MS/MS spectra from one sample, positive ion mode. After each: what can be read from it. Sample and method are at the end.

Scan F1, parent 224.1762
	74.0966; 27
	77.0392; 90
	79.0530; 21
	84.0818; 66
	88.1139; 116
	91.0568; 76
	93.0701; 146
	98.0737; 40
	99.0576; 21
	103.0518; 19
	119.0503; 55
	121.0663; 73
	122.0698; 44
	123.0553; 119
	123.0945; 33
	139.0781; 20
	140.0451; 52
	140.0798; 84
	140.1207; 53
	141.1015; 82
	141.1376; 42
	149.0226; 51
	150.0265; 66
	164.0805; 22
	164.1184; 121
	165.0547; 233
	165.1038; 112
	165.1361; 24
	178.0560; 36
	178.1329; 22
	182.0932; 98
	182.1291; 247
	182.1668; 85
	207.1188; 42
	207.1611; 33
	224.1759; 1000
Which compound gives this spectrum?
Tentatively N-hexyl-1,5-dimethylpyrazole-3-carboxamide, CCCCCCNC(=O)c1cc(C)n(C)n1 (C12H21N3O, [M+H]+). Retention time: 17.8 min.

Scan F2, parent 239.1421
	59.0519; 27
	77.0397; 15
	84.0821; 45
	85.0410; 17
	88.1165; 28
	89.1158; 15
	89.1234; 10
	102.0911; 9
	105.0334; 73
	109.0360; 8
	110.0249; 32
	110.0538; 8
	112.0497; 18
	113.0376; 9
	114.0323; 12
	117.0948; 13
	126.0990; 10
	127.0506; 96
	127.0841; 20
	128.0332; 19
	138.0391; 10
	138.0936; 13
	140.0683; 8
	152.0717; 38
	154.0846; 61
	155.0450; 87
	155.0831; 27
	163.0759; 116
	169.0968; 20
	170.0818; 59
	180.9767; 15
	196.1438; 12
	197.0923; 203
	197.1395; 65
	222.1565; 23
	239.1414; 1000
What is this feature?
Fragments with one fitting formula: 152.0717 C8H10NO2+. Formula: undetermined. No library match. Retention time: 17.9 min.

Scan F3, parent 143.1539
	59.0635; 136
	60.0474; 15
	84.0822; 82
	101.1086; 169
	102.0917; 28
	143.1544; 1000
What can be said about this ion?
Ion formula probably C8H19N2+. This scan alone may not settle the call. Retention time: 17.9 min.

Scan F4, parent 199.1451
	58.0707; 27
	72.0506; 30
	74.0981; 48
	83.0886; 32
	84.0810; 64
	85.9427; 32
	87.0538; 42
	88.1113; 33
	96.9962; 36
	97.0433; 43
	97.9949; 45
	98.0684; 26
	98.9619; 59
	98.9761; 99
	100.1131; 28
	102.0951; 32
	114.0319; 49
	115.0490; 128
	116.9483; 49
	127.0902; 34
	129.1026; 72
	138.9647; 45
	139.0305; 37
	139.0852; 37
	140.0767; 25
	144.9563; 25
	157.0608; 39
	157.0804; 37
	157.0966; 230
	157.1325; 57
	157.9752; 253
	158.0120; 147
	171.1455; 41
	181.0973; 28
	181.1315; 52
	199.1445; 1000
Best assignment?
Fragments with one fitting formula: 129.1026 C6H13N2O+, 100.1131 C6H14N+, 88.1113 C5H14N+, 84.0810 C5H10N+. Commonly read as 84.0810 (lysine or pipecolate immonium), though other structures fit. Formula: undetermined. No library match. Retention time: 17.9 min.

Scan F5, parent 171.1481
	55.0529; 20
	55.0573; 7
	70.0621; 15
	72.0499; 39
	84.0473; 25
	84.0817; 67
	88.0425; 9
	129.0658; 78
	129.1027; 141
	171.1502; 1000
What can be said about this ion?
Ion C9H19N2O+, likely [M+H]+ of C9H18N2O; structure open. This scan alone may not settle the call. Retention time: 17.9 min.
Possible structures for C9H18N2O [M+H]+ (probability): 3-Cyclohexyl-1,1-dimethylurea, CN(C)C(=O)NC1CCCCC1, p=26%; N,N,4,4,6-pentamethyl-5,6-dihydro-1,3-oxazin-2-amine, CC1CC(C)(C)N=C(N(C)C)O1, p=3%; something else, p=71%
Peaks: 171.1502 C9H19N2O+ (precursor); 129.1027 C6H13N2O+ loss of C3H6; 84.0817 C5H10N+ loss of C4H9NO

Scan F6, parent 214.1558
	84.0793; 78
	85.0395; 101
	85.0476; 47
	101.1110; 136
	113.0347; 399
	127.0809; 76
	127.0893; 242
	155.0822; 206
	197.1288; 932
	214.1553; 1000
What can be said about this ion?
Ion formula probably C10H20N3O2+. Retention time: 17.9 min.
Peaks: 214.1553 C10H20N3O2+ (precursor); 197.1288 C10H17N2O2+ loss of NH3; 155.0822 C7H11N2O2+ loss of C3H9N; 113.0347 C4H5N2O2+; 85.0395 C3H5N2O+

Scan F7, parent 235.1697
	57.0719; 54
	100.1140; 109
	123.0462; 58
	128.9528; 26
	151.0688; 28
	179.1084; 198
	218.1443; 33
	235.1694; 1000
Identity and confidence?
The ion is C15H23O2+. This scan alone may not settle the call. Retention time: 17.9 min.

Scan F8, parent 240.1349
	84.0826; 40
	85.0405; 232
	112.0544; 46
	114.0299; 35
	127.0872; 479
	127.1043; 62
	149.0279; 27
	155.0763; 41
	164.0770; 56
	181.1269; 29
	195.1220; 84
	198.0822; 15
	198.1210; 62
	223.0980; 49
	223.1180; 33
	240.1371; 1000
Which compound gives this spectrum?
Fragments with one fitting formula: 127.0872 C6H11N2O+, 85.0405 C3H5N2O+. Formula: undetermined. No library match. Retention time: 17.9 min.

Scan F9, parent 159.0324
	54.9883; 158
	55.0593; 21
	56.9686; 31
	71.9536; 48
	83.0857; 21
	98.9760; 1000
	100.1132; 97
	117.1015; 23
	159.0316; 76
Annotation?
Reads as inorganic or metal-containing ion. Retention time: 18.0 min.

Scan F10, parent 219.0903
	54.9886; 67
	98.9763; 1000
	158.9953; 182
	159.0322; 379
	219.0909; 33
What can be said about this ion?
Reads as metal adduct ion. Retention time: 18.0 min.

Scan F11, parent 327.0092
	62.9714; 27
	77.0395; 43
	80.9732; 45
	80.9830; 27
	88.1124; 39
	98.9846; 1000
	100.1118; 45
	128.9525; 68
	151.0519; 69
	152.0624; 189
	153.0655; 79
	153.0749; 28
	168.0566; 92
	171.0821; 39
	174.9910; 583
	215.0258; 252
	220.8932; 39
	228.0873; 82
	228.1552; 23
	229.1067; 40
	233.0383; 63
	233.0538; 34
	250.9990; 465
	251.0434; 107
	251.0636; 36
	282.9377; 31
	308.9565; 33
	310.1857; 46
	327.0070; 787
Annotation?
Ion formula probably C9H19Cl3O4P+. This scan alone may not settle the call. Retention time: 18.0 min.

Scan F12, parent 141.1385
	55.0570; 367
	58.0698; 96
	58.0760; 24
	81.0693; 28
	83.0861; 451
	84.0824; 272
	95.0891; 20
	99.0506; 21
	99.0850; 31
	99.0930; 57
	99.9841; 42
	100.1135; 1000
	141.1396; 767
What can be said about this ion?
Ion formula probably C8H17N2+. Retention time: 18.0 min.

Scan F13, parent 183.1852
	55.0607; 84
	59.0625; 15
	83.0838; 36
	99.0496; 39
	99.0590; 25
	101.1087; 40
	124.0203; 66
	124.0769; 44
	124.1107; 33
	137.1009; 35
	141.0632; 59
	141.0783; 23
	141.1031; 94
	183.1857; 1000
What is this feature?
Ion formula probably C11H23N2+. This scan alone may not settle the call. Retention time: 18.0 min.

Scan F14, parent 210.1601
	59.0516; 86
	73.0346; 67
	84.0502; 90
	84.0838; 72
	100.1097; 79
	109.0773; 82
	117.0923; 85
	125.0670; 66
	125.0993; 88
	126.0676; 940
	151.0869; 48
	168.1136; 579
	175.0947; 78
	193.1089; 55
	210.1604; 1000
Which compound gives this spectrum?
Ion formula probably C11H20N3O+. This scan alone may not settle the call. Retention time: 18.0 min.

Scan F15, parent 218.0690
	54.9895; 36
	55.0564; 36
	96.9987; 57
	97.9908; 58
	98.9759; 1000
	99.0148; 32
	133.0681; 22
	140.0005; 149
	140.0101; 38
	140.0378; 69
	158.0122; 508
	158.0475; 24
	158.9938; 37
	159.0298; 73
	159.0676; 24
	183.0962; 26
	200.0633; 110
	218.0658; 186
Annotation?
Likely calcium adduct ion: CaC7H16NO4+. Retention time: 18.0 min.

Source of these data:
Organism: Homo sapiens
Sample metadata: clinical group: healthy control; method: reversed-phase LC-MS, positive mode, QTOF; material: plasma; treatment: peak exercise
Data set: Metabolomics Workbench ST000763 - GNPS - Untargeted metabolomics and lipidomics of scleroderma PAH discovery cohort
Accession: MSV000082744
